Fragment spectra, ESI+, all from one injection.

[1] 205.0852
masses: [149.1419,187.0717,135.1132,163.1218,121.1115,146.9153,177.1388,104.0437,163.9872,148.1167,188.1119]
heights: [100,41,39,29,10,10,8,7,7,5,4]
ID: The ion is C12H13O3+. This scan alone may not settle the call. Some main peaks are unassigned, so the spectrum may be mixed. Retention time: 39.6 min.

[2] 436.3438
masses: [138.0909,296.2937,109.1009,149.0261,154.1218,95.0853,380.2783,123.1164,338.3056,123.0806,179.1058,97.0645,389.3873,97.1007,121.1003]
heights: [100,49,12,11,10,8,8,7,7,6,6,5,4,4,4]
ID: Small ions: 123.1164 C9H15+, 123.0806 C8H11O+, 109.1009 C8H13+, 95.0853 C7H11+. Ranked ion formulas (unconfirmed): C23H50NO4S+ (89% of fragment height). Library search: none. Retention time: 39.6 min.

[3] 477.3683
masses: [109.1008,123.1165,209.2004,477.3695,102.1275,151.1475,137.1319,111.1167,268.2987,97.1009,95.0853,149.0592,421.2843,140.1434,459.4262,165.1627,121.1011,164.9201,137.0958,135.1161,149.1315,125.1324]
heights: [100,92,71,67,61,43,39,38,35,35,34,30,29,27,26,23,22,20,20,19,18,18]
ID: Small ions: 151.1475 C11H19+, 149.1315 C11H17+, 140.1434 C9H18N+, 137.1319 C10H17+, 135.1161 C10H15+, 125.1324 C9H17+, 123.1165 C9H15+, 121.1011 C9H13+, 111.1167 C8H15+, 109.1008 C8H13+, 102.1275 C6H16N+, 97.1009 C7H13+, 95.0853 C7H11+. Ranked ion formulas (unconfirmed): C28H49N2O4+ (88% of fragment height). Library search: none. Retention time: 39.6 min.

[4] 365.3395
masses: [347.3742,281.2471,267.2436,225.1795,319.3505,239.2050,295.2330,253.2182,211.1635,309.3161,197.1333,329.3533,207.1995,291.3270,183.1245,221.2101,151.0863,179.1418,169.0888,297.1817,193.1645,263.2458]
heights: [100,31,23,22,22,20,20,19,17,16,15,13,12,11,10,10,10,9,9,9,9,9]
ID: The ion is C24H45O2+. This scan alone may not settle the call. Some main peaks are unassigned, so the spectrum may be mixed. Retention time: 39.7 min.

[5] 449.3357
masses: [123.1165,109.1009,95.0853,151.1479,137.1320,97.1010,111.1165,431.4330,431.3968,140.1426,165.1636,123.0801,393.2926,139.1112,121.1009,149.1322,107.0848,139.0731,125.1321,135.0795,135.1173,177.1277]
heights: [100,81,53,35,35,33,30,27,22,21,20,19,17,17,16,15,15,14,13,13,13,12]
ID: Small ions: 165.1636 C12H21+, 151.1479 C11H19+, 149.1322 C11H17+, 140.1426 C9H18N+, 137.1320 C10H17+, 135.1173 C10H15+, 125.1321 C9H17+, 123.1165 C9H15+, 121.1009 C9H13+, 111.1165 C8H15+, 109.1009 C8H13+, 107.0848 C8H11+, 97.1010 C7H13+, 95.0853 C7H11+. Ranked ion formulas (unconfirmed): C26H45N2O4+ (83% of fragment height). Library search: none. Retention time: 39.7 min.

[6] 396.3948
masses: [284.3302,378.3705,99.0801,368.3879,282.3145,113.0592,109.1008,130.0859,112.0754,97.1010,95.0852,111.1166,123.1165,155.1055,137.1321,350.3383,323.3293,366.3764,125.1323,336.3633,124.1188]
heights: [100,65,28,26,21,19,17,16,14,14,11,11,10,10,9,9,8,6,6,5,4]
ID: Small ions: 137.1321 C10H17+, 125.1323 C9H17+, 123.1165 C9H15+, 111.1166 C8H15+, 109.1008 C8H13+, 97.1010 C7H13+, 95.0852 C7H11+. No confident formula. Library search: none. Retention time: 39.8 min.

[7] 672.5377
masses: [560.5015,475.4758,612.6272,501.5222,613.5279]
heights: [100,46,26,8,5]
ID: Reads as inorganic or metal-containing ion. This scan alone may not settle the call. Confidence 0.68. Retention time: 39.8 min.

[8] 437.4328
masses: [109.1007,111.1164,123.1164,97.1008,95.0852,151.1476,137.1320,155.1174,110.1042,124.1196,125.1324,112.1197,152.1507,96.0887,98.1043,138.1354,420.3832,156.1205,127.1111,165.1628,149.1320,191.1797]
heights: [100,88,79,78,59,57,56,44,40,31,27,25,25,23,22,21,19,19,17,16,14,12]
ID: Tentative composition C29H57O2+. Confidence 0.77. Retention time: 39.9 min.
Peak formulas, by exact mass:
  191.1797: C14H23+
  165.1628: C12H21+
  151.1476: C11H19+
  149.1320: C11H17+
  137.1320: C10H17+
  127.1111: C8H15O+
  125.1324: C9H17+
  123.1164: C9H15+
  111.1164: C8H15+
  109.1007: C8H13+
  97.1008: C7H13+
  95.0852: C7H11+

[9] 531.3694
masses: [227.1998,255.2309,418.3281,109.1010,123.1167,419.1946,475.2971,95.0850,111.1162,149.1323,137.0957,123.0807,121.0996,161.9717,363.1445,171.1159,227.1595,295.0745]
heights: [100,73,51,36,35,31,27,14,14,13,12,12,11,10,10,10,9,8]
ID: Small ions: 171.1159 C13H15+, 149.1323 C11H17+, 123.1167 C9H15+, 123.0807 C8H11O+, 111.1162 C8H15+, 109.1010 C8H13+, 95.0850 C7H11+. No confident formula. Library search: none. Retention time: 40.0 min.

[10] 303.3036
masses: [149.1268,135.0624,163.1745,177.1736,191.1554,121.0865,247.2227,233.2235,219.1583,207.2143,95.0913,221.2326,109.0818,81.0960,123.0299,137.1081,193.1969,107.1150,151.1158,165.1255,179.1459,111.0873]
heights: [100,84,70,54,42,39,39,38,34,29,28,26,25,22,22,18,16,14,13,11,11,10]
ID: The ion is C22H39+. This scan alone may not settle the call. Some main peaks are unassigned, so the spectrum may be mixed. Retention time: 40.0 min.

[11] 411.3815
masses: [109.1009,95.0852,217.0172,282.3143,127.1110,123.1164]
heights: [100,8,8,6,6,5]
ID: Tentative composition C26H51O3+. Confidence 0.86. Retention time: 40.0 min.
Peak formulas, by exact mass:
  127.1110: C8H15O+
  123.1164: C9H15+
  109.1009: C8H13+
  95.0852: C7H11+

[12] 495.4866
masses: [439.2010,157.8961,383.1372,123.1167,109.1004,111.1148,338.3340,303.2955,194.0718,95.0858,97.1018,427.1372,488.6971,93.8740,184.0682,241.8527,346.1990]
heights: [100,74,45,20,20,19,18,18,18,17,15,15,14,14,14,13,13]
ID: Tentative composition C31H63N2O2+. This scan alone may not settle the call. Retention time: 40.0 min.

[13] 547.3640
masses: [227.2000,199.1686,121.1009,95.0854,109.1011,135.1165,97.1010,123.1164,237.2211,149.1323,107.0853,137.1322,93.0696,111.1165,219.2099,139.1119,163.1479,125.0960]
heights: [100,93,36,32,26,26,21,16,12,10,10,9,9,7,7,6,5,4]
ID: Small ions: 163.1479 C12H19+, 149.1323 C11H17+, 139.1119 C9H15O+, 137.1322 C10H17+, 135.1165 C10H15+, 123.1164 C9H15+, 121.1009 C9H13+, 111.1165 C8H15+, 109.1011 C8H13+, 107.0853 C8H11+, 97.1010 C7H13+, 95.0854 C7H11+, 93.0696 C7H9+. Ranked ion formulas (unconfirmed): C32H51O7+ (100% of fragment height). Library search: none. Retention time: 40.1 min.

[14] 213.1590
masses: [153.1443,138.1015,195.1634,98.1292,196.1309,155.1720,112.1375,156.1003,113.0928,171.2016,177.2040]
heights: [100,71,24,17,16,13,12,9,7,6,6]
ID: The ion is C11H21N2O2+. This scan alone may not settle the call. Some main peaks are unassigned, so the spectrum may be mixed. Retention time: 40.3 min.

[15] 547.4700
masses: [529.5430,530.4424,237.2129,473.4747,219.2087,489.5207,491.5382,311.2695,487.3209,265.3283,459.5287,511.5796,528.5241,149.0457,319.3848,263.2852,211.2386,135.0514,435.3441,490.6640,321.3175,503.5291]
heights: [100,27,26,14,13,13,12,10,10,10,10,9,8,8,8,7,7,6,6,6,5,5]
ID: The ion is C35H63O4+. This scan alone may not settle the call. Some main peaks are unassigned, so the spectrum may be mixed. Retention time: 40.3 min.

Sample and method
Source: Homo sapiens
MS platform: LTQ Orbitrap Velos
This injection: method: lipidomics LC-MS/MS positive mode, HSS T3 column, LTQ Orbitrap Velos; time: 36 h; treatment: mock infection; material: primary human airway epithelial cells
Study: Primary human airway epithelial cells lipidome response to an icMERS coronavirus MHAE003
